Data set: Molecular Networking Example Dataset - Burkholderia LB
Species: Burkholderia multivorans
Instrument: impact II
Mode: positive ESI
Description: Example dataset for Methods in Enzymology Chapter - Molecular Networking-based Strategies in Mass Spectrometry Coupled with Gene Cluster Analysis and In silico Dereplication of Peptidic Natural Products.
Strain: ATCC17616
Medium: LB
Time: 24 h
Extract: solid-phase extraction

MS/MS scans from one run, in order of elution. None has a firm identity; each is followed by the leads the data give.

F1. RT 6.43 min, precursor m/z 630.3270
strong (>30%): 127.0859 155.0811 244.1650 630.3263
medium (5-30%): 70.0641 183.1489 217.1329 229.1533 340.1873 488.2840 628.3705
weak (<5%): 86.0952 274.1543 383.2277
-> Small ions: 86.0952 C5H12N+, 70.0641 C4H8N+.

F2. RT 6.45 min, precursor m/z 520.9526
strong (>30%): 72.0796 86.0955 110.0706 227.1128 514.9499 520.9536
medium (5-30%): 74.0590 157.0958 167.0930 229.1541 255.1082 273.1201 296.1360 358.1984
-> Small ions: 86.0955 C5H12N+, 74.0590 C3H8NO+, 72.0796 C4H10N+.

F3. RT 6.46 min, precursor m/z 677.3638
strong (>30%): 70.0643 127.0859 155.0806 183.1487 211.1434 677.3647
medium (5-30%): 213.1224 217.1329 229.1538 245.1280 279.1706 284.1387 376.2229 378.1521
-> Ion C36H49N6O7+, likely [M+H]+ of C36H48N6O7; structure open. Class: Polypeptides.
Annotated peaks: 677.3647 precursor | 284.1387 C16H18N3O2+ | 279.1706 C15H23N2O3+ | 245.1280 C14H17N2O2+ | 229.1538 C11H21N2O3+ | 217.1329 C13H17N2O+ | 213.1224 C10H17N2O3+ | 211.1434 C11H19N2O2+ | 155.0806 C7H11N2O2+ | 127.0859 C6H11N2O+ | 70.0643 C4H8N+
Chance of each structure for C36H48N6O7 [M+H]+: CC(C)CC(NC(=O)C1CCCN1C(=O)C(Cc1ccccc1)NC(=O)C1CCCN1C(=O)CN)C(=O)NC(Cc1ccccc1)C(=O)O (in silico): 0.11 | CCC(C)C(NC(=O)C1CCCN1C(=O)C(Cc1ccccc1)NC(=O)C1CCCN1C(=O)CN)C(=O)NC(Cc1ccccc1)C(=O)O (in silico): 0.05 | something else: 0.84

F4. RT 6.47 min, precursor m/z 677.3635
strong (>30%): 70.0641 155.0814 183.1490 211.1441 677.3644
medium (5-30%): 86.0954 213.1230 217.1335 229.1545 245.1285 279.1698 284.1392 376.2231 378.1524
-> Ion C36H49N6O7+, likely [M+H]+ of C36H48N6O7; structure open. Class: Polypeptides.
Annotated peaks: 677.3644 precursor | 279.1698 C15H23N2O3+ | 245.1285 C14H17N2O2+ | 229.1545 C11H21N2O3+ | 217.1335 C13H17N2O+ | 213.1230 C10H17N2O3+ | 211.1441 C11H19N2O2+ | 155.0814 C7H11N2O2+ | 86.0954 C5H12N+ | 70.0641 C4H8N+
Chance of each structure for C36H48N6O7 [M+H]+: CC(C)CC(NC(=O)C1CCCN1C(=O)C(Cc1ccccc1)NC(=O)C1CCCN1C(=O)CN)C(=O)NC(Cc1ccccc1)C(=O)O (in silico): 0.11 | CCC(C)C(NC(=O)C1CCCN1C(=O)C(Cc1ccccc1)NC(=O)C1CCCN1C(=O)CN)C(=O)NC(Cc1ccccc1)C(=O)O (in silico): 0.05 | something else: 0.84

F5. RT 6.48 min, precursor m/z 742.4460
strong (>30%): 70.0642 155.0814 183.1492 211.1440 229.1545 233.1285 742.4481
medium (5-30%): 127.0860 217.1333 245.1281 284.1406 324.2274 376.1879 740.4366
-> Tentatively CCC(C)C(NC(=O)C1CCCN1C(=O)C(Cc1ccccc1)NC(=O)C1CCCN1C(=O)CN)C(=O)NC(CC(C)C)C(=O)NC(C(=O)O)C(C)C or a related isomer (C38H59N7O8, [M+H]+).
Annotated peaks: 742.4481 precursor | 324.2274 C17H30N3O3+ | 284.1406 C21H18N+ | 245.1281 C14H17N2O2+ | 233.1285 C13H17N2O2+ | 229.1545 C11H21N2O3+ | 217.1333 C13H17N2O+ | 211.1440 C11H19N2O2+ | 155.0814 C7H11N2O2+ | 127.0860 C6H11N2O+ | 70.0642 C4H8N+
Chance of each structure for C38H59N7O8 [M+H]+: CCC(C)C(NC(=O)C(NC(=O)C1CCCN1C(=O)C(Cc1ccccc1)NC(=O)C1CCCN1C(=O)CN)C(C)CC)C(=O)NC(C(=O)O)C(C)C: 0.27 | CCC(C)C(NC(=O)C1CCCN1C(=O)C(Cc1ccccc1)NC(=O)C1CCCN1C(=O)CN)C(=O)NC(CC(C)C)C(=O)NC(C(=O)O)C(C)C: 0.10 | something else: 0.63

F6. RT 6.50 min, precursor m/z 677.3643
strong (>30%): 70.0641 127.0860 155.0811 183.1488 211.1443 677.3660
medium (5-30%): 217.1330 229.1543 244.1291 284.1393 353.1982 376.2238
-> Ion C36H49N6O7+, likely [M+H]+ of C36H48N6O7; structure open. Class: Polypeptides.
Annotated peaks: 677.3660 precursor | 353.1982 C25H25N2+ | 229.1543 C11H21N2O3+ | 217.1330 C13H17N2O+ | 211.1443 C11H19N2O2+ | 155.0811 C7H11N2O2+ | 127.0860 C6H11N2O+ | 70.0641 C4H8N+
Chance of each structure for C36H48N6O7 [M+H]+: CC(C)CC(NC(=O)C1CCCN1C(=O)C(Cc1ccccc1)NC(=O)C1CCCN1C(=O)CN)C(=O)NC(Cc1ccccc1)C(=O)O (in silico): 0.11 | CCC(C)C(NC(=O)C1CCCN1C(=O)C(Cc1ccccc1)NC(=O)C1CCCN1C(=O)CN)C(=O)NC(Cc1ccccc1)C(=O)O (in silico): 0.05 | something else: 0.84

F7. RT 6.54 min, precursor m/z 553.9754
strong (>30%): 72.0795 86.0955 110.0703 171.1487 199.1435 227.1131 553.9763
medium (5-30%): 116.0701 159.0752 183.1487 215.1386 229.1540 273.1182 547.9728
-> Small ions: 171.1487 C9H19N2O+, 159.0752 C6H11N2O3+, 116.0701 C5H10NO2+, 110.0703 C5H8N3+, 86.0955 C5H12N+, 72.0795 C4H10N+.

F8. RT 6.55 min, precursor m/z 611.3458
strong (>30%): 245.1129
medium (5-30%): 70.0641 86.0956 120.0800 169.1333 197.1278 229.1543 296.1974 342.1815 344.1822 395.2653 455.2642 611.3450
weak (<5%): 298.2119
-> Small ions: 169.1333 C9H17N2O+, 120.0800 C8H10N+, 86.0956 C5H12N+, 70.0641 C4H8N+.

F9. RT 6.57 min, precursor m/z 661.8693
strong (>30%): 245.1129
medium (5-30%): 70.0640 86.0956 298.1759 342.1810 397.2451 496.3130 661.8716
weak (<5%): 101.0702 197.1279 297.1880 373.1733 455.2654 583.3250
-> Small ions: 86.0956 C5H12N+, 70.0640 C4H8N+.

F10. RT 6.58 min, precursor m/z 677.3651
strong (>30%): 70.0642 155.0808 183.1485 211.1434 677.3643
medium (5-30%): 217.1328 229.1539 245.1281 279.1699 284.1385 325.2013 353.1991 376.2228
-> Ion C36H49N6O7+, likely [M+H]+ of C36H48N6O7; structure open. Class: Polypeptides.
Annotated peaks: 677.3643 precursor | 284.1385 C16H18N3O2+ | 279.1699 C15H23N2O3+ | 245.1281 C14H17N2O2+ | 229.1539 C11H21N2O3+ | 217.1328 C13H17N2O+ | 211.1434 C11H19N2O2+ | 155.0808 C7H11N2O2+ | 70.0642 C4H8N+
Chance of each structure for C36H48N6O7 [M+H]+: CC(C)CC(NC(=O)C1CCCN1C(=O)C(Cc1ccccc1)NC(=O)C1CCCN1C(=O)CN)C(=O)NC(Cc1ccccc1)C(=O)O (in silico): 0.11 | CCC(C)C(NC(=O)C1CCCN1C(=O)C(Cc1ccccc1)NC(=O)C1CCCN1C(=O)CN)C(=O)NC(Cc1ccccc1)C(=O)O (in silico): 0.05 | something else: 0.84

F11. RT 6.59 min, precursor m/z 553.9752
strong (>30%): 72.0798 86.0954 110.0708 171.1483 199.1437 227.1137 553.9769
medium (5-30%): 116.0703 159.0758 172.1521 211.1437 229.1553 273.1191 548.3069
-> Small ions: 116.0703 C5H10NO2+, 86.0954 C5H12N+, 72.0798 C4H10N+.

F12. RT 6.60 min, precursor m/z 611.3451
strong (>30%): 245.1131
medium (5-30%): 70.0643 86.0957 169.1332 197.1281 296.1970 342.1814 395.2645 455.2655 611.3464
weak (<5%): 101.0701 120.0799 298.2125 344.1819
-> Small ions: 169.1332 C9H17N2O+, 86.0957 C5H12N+, 70.0643 C4H8N+.

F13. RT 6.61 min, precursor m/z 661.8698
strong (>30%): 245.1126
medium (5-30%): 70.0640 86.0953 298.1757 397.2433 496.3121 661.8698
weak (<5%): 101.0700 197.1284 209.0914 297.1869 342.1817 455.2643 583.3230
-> Small ions: 86.0953 C5H12N+, 70.0640 C4H8N+.

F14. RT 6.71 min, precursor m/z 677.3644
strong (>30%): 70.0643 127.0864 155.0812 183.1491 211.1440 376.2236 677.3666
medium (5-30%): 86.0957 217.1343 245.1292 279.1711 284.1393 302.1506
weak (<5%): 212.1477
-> Ion C36H49N6O7+, likely [M+H]+ of C36H48N6O7; structure open. A better scan would help confirm this.
Annotated peaks: 677.3666 precursor | 279.1711 C18H21N3+• | 211.1440 C11H19N2O2+ | 155.0812 C7H11N2O2+ | 127.0864 C6H11N2O+ | 86.0957 C5H12N+ | 70.0643 C4H8N+
Chance of each structure for C36H48N6O7 [M+H]+: CC(C)CC(NC(=O)C1CCCN1C(=O)C(Cc1ccccc1)NC(=O)C1CCCN1C(=O)CN)C(=O)NC(Cc1ccccc1)C(=O)O (in silico): 0.09 | CCC(C)C(NC(=O)C1CCCN1C(=O)C(Cc1ccccc1)NC(=O)C1CCCN1C(=O)CN)C(=O)NC(Cc1ccccc1)C(=O)O (in silico): 0.04 | something else: 0.87

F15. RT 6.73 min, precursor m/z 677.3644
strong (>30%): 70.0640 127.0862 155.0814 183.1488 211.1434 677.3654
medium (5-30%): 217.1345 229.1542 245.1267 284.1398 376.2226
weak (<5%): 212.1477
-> Ion C36H49N6O7+, likely [M+H]+ of C36H48N6O7; structure open. Class: Polypeptides.
Annotated peaks: 677.3654 precursor | 284.1398 C18H20O3+• | 245.1267 C14H17N2O2+ | 229.1542 C11H21N2O3+ | 211.1434 C11H19N2O2+ | 155.0814 C7H11N2O2+ | 127.0862 C6H11N2O+ | 70.0640 C4H8N+
Chance of each structure for C36H48N6O7 [M+H]+: CC(C)CC(NC(=O)C1CCCN1C(=O)C(Cc1ccccc1)NC(=O)C1CCCN1C(=O)CN)C(=O)NC(Cc1ccccc1)C(=O)O (in silico): 0.11 | CCC(C)C(NC(=O)C1CCCN1C(=O)C(Cc1ccccc1)NC(=O)C1CCCN1C(=O)CN)C(=O)NC(Cc1ccccc1)C(=O)O (in silico): 0.05 | something else: 0.84

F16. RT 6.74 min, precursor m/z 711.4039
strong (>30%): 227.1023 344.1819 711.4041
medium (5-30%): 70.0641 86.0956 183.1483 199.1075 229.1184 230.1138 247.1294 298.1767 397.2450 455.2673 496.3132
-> Small ions: 86.0956 C5H12N+, 70.0641 C4H8N+.

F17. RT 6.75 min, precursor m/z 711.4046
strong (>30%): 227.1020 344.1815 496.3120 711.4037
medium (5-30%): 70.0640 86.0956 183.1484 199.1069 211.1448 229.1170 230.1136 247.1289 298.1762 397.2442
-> Small ions: 86.0956 C5H12N+, 70.0640 C4H8N+.

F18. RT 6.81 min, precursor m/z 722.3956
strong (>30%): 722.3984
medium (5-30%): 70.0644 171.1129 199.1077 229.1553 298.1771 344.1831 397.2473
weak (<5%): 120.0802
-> Small ions: 120.0802 C8H10N+, 70.0644 C4H8N+.

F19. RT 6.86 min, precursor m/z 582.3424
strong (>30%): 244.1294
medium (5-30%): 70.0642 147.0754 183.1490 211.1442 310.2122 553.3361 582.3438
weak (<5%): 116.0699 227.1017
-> Small ions: 147.0754 C5H11N2O3+, 70.0642 C4H8N+.

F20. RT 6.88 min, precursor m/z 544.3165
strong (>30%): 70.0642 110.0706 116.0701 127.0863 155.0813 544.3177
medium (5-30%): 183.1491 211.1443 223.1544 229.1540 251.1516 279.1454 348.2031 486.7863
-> Small ions: 127.0863 C6H11N2O+, 116.0701 C5H10NO2+, 70.0642 C4H8N+.

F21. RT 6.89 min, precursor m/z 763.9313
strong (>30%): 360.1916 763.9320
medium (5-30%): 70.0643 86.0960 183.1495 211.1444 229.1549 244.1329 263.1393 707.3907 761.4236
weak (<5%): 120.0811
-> Small ions: 120.0811 C8H10N+, 86.0960 C5H12N+, 70.0643 C4H8N+.

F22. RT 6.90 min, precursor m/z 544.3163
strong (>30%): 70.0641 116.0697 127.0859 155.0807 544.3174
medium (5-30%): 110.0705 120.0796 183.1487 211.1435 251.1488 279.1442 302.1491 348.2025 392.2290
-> Small ions: 120.0796 C8H10N+, 116.0697 C5H10NO2+, 70.0641 C4H8N+.

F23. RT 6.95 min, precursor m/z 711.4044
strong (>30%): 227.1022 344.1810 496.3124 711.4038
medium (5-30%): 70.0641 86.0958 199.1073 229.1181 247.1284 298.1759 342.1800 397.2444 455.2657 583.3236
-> Small ions: 86.0958 C5H12N+, 70.0641 C4H8N+.

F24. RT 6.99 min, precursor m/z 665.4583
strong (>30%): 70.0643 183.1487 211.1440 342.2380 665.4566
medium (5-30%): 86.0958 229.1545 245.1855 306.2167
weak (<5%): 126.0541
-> Best ion formula, uncertain: C34H61N6O7+.
Annotated peaks: 665.4566 precursor | 342.2380 C17H32N3O4+ | 306.2167 C17H28N3O2+ | 245.1855 C12H25N2O3+ | 229.1545 C11H21N2O3+ | 211.1440 C11H19N2O2+ | 126.0541 C6H8NO2+ | 86.0958 C5H12N+ | 70.0643 C4H8N+

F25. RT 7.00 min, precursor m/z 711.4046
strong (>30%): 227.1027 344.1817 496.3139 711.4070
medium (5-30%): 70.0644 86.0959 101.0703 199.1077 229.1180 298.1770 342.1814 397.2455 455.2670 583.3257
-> Small ions: 101.0703 C4H9N2O+, 86.0959 C5H12N+, 70.0644 C4H8N+.

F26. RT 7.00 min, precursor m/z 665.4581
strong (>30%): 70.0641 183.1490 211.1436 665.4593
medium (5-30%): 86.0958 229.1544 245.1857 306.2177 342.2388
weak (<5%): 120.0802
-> Best ion formula, uncertain: C34H61N6O7+. Class: Carboxylic acids and derivatives.
Annotated peaks: 665.4593 precursor | 245.1857 C12H25N2O3+ | 229.1544 C11H21N2O3+ | 211.1436 C11H19N2O2+ | 120.0802 C8H10N+ | 86.0958 C5H12N+ | 70.0641 C4H8N+

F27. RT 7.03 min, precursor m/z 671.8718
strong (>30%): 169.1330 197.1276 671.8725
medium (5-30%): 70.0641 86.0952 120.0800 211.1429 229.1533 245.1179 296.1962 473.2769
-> Small ions: 169.1330 C9H17N2O+, 120.0800 C8H10N+, 86.0952 C5H12N+, 70.0641 C4H8N+.

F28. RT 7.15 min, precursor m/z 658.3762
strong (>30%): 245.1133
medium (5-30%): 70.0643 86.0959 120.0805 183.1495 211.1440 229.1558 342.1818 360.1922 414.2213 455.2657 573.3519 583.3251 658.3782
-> Small ions: 120.0805 C8H10N+, 86.0959 C5H12N+, 70.0643 C4H8N+.

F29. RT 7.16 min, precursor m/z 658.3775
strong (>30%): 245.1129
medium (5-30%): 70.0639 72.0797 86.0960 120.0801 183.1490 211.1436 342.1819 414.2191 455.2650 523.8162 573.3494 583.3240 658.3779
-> Small ions: 120.0801 C8H10N+, 86.0960 C5H12N+, 72.0797 C4H10N+, 70.0639 C4H8N+.
